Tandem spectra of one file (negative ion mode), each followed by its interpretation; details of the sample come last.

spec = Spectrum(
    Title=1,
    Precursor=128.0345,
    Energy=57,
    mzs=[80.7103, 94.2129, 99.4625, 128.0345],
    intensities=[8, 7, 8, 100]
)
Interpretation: The ion is C5H6NO3-. This scan alone may not settle the call. RT = 178 s

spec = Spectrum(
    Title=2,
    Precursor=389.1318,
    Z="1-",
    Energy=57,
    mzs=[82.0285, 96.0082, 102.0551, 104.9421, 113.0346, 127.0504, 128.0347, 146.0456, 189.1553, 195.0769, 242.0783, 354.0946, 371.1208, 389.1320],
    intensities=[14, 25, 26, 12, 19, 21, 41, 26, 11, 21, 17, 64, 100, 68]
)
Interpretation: Tentatively Asp-Gln-Glu, NC(=O)CCC(NC(=O)C(N)CC(=O)O)C(=O)NC(CCC(=O)O)C(=O)O or a related isomer (C14H22N4O9, [M-H]-). RT = 179 s.
Peak formulas, by exact mass: 389.1320: C14H21N4O9- precursor; 371.1208: C14H19N4O8- loss of H2O; 354.0946: C14H16N3O8- loss of H2O + NH3; 195.0769: C9H11N2O3-; 146.0456: C5H8NO4-; 128.0347: C5H6NO3-; 127.0504: C5H7N2O2-; 113.0346: C4H5N2O2-; 102.0551: C4H8NO2-; 96.0082: C4H2NO2-; 82.0285: C4H4NO-
Structure candidates for C14H22N4O9 [M-H]-, most likely first: Asp-Gln-Glu, NC(=O)CCC(NC(=O)C(N)CC(=O)O)C(=O)NC(CCC(=O)O)C(=O)O (0.58); Asn-Glu-Glu, NC(=O)CC(N)C(=O)NC(CCC(=O)O)C(=O)NC(CCC(=O)O)C(=O)O (0.04); none of these (0.38)

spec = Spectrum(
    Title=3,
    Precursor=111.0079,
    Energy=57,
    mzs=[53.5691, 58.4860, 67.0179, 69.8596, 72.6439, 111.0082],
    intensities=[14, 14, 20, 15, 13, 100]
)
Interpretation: The ion is C5H3O3-. This scan alone may not settle the call. RT = 180 s

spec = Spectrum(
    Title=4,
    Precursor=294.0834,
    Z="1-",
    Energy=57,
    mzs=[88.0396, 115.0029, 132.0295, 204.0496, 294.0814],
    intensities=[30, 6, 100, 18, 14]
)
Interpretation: [M-H]- of C10H17NO9; best candidate, uncertain: O=C(O)CC(NCC(=O)C(O)C(O)C(O)CO)C(=O)O. Class: Carboxylic acids and derivatives. RT = 180 s.
Peak formulas, by exact mass: 294.0814: C10H16NO9- precursor; 204.0496: C7H10NO6- loss of C3H6O3; 132.0295: C4H6NO4-; 115.0029: C4H3O4-; 88.0396: C3H6NO2-
Structure candidates for C10H17NO9 [M-H]-, most likely first: O=C(O)CC(NCC(=O)C(O)C(O)C(O)CO)C(=O)O (0.52); O=C(O)CC(NCC1(O)OC(CO)C(O)C1O)C(=O)O (0.04); none of these (0.44)

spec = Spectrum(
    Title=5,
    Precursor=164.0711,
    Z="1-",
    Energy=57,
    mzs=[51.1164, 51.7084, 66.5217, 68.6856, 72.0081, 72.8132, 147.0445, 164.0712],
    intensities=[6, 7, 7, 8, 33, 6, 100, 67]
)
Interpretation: [M-H]- of C9H11NO2: Phenylalanine, NC(Cc1ccccc1)C(=O)O. Class: Carboxylic acids and derivatives. RT = 180 s.
Peak formulas, by exact mass: 164.0712: C9H10NO2- precursor; 147.0445: C9H7O2- loss of NH3; 72.0081: C2H2NO2- loss of C7H8
Structure candidates for C9H11NO2 [M-H]-, most likely first: Phenylalanine, NC(Cc1ccccc1)C(=O)O (0.97); none of these (0.03)

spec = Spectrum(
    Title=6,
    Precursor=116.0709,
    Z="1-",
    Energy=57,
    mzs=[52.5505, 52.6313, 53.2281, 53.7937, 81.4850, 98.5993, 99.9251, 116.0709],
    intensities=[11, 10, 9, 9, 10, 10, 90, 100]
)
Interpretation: Tentative composition C5H10NO2-. This scan alone may not settle the call. RT = 180 s

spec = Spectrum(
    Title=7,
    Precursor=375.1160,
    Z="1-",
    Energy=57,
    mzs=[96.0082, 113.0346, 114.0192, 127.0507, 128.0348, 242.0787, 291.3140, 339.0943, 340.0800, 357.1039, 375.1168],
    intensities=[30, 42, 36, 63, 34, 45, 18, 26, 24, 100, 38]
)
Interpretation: Likely Asp-Glu-Asn, NC(=O)CC(NC(=O)C(CCC(=O)O)NC(=O)C(N)CC(=O)O)C(=O)O or a close isomer (C13H20N4O9, [M-H]-). RT = 181 s.
Peak formulas, by exact mass: 375.1168: C13H19N4O9- precursor; 357.1039: C13H17N4O8- loss of H2O; 339.0943: C13H15N4O7- loss of 2 H2O; 128.0348: C5H6NO3-; 127.0507: C5H7N2O2-; 114.0192: C4H4NO3-; 113.0346: C4H5N2O2-; 96.0082: C4H2NO2-
Structure candidates for C13H20N4O9 [M-H]-, most likely first: Asp-Glu-Asn, NC(=O)CC(NC(=O)C(CCC(=O)O)NC(=O)C(N)CC(=O)O)C(=O)O (0.73); none of these (0.27)

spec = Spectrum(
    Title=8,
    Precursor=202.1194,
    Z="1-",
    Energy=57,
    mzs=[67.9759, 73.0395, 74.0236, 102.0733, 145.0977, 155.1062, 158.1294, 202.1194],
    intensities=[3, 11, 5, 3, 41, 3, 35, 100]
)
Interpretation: Likely GK dipeptide, NCCCCC(NC(=O)CN)C(=O)O or a close isomer (C8H17N3O3, [M-H]-). Class: Carboxylic acids and derivatives. RT = 181 s.
Peak formulas, by exact mass: 202.1194: C8H16N3O3- precursor; 158.1294: C7H16N3O- loss of CO2; 145.0977: C6H13N2O2- loss of C2H3NO; 74.0236: C2H4NO2-; 73.0395: C2H5N2O-
Structure candidates for C8H17N3O3 [M-H]-, most likely first: GK dipeptide, NCCCCC(NC(=O)CN)C(=O)O (0.72); N(6)-glycyl-lysine, NCC(=O)NCCCCC(N)C(=O)O (0.03); none of these (0.25)

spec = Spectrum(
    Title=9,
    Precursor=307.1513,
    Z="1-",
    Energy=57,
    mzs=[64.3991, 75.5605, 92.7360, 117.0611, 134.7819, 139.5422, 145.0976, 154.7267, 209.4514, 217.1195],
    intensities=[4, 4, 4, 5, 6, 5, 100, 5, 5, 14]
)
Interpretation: Tentatively fructosyl-lysine, NC(CCCCNCC(=O)C(O)C(O)C(O)CO)C(=O)O or a related isomer (C12H24N2O7, [M-H]-). RT = 181 s.
Peak formulas, by exact mass: 217.1195: C9H17N2O4- loss of C3H6O3; 145.0976: C6H13N2O2-
Structure candidates for C12H24N2O7 [M-H]-, most likely first: fructosyl-lysine, NC(CCCCNCC(=O)C(O)C(O)C(O)CO)C(=O)O (0.48); NCCCCC(NC1OC(CO)C(O)C(O)C1O)C(=O)O (0.08); e-Fructoselysine, NC(CCCCNCC1(O)OC(CO)C(O)C1O)C(=O)O (0.05); none of these (0.39)

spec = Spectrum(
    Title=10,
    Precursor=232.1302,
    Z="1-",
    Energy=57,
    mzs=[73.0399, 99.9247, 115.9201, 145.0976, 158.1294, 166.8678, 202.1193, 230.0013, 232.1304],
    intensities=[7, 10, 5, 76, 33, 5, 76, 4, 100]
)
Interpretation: Tentatively Seryl-lysine, NCCCCC(NC(=O)C(N)CO)C(=O)O or a related isomer (C9H19N3O4, [M-H]-). Class: Carboxylic acids and derivatives. RT = 182 s.
Peak formulas, by exact mass: 232.1304: C9H18N3O4- precursor; 202.1193: C8H16N3O3- loss of CH2O; 158.1294: C7H16N3O- loss of C2H2O3; 145.0976: C6H13N2O2- loss of C3H5NO2; 73.0399: C2H5N2O-
Structure candidates for C9H19N3O4 [M-H]-, most likely first: Seryl-lysine, NCCCCC(NC(=O)C(N)CO)C(=O)O (0.69); none of these (0.31)

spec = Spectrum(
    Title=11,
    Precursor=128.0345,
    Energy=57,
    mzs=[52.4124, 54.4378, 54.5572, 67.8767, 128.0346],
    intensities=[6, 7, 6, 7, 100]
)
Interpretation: Tentative composition C5H6NO3-. This scan alone may not settle the call. RT = 182 s

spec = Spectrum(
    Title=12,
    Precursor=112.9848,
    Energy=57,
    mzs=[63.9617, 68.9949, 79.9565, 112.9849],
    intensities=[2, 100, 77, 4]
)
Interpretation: [M-H]- of C2HF3O2, probably Trifluoroacetic acid, O=C(O)C(F)(F)F. The spectrum may be mixed. RT = 183 s.
Peak formulas, by exact mass: 112.9849: C2F3O2- precursor; 68.9949: CF3- loss of CO2
Structure candidates for C2HF3O2 [M-H]-, most likely first: Trifluoroacetic acid, O=C(O)C(F)(F)F (0.73); none of these (0.27)

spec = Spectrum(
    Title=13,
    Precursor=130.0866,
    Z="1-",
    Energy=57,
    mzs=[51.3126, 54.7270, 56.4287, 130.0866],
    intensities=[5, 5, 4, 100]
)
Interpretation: Tentative composition C6H12NO2-. This scan alone may not settle the call. RT = 184 s

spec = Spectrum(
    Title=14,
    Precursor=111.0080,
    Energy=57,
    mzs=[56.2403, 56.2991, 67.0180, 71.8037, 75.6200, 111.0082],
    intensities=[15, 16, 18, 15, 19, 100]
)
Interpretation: The ion is C5H3O3-. This scan alone may not settle the call. RT = 184 s

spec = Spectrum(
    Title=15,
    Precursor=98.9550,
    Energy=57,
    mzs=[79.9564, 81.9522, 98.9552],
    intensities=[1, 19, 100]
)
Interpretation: Likely inorganic or metal-containing ion. This scan alone may not settle the call. RT = 185 s

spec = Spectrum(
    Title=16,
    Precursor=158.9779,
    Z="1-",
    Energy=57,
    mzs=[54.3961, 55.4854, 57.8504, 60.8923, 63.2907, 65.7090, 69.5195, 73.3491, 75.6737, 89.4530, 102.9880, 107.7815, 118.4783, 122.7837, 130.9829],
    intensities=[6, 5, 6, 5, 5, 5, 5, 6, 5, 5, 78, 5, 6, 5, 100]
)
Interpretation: Likely magnesium adduct ion: MgC3H3O6-. This scan alone may not settle the call. RT = 185 s

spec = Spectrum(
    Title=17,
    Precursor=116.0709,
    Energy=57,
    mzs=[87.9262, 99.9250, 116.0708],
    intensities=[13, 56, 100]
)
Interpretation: Tentative composition C5H10NO2-. This scan alone may not settle the call. RT = 185 s

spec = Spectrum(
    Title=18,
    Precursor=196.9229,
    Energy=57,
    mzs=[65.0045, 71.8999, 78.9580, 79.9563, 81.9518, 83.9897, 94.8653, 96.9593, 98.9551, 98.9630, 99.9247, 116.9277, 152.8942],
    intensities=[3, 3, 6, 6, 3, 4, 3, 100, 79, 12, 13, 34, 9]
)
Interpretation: Likely inorganic or metal-containing ion. RT = 185 s

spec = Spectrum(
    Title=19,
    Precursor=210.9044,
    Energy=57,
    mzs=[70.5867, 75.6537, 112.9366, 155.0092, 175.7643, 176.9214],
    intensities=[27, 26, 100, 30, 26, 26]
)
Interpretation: Likely inorganic or metal-containing ion. This scan alone may not settle the call. RT = 185 s

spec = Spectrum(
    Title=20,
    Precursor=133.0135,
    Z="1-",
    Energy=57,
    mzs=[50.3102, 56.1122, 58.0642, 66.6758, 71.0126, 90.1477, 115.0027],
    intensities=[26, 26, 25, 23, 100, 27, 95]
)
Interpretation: The ion is C4H5O5-. RT = 186 s.
Peak formulas, by exact mass: 115.0027: C4H3O4- loss of H2O; 71.0126: C3H3O2- loss of CH2O3

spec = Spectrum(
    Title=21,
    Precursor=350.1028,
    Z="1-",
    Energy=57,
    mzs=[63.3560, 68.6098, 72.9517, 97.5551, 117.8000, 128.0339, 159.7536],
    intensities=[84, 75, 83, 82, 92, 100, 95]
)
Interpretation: Tentative composition C20H16NO5-. This scan alone may not settle the call. Some main peaks are unassigned, so the spectrum may be mixed. RT = 186 s

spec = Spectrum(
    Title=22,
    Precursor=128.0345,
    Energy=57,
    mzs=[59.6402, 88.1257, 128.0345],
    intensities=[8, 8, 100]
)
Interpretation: Tentative composition C5H6NO3-. This scan alone may not settle the call. RT = 187 s

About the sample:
Instrument: Thermo Q Exactive HF hybrid Orbitrap
Treatment: Praziquantel
Dose: 20 µM
Material: bacterial growth medium
Medium: Brain Heart Infusion
Run type: medium control
Study: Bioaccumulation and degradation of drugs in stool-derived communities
